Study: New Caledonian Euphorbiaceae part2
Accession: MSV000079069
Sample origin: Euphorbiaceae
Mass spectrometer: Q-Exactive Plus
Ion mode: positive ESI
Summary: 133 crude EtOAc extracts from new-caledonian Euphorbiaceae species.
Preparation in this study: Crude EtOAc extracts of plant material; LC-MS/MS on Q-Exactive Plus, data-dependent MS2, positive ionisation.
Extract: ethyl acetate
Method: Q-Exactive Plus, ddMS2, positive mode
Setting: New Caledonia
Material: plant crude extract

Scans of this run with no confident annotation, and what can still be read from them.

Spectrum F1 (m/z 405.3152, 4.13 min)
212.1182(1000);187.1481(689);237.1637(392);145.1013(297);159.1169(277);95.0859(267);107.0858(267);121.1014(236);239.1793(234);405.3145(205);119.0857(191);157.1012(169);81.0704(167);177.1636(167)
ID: Low-mass fragments fit 159.1169 C12H15+, 145.1013 C11H13+, 119.0857 C9H11+, 107.0858 C8H11+, 95.0859 C7H11+.

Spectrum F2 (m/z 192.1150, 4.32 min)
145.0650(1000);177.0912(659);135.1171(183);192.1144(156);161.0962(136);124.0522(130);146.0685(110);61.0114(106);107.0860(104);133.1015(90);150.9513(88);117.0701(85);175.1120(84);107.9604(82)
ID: Low-mass fragments fit 117.0701 C9H9+, 107.0860 C8H11+.

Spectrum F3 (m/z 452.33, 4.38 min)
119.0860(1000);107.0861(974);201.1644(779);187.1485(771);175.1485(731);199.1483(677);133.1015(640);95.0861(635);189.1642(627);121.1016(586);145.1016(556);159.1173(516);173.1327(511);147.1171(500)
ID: Low-mass fragments fit 159.1173 C12H15+, 145.1016 C11H13+, 119.0860 C9H11+, 107.0861 C8H11+, 95.0861 C7H11+.
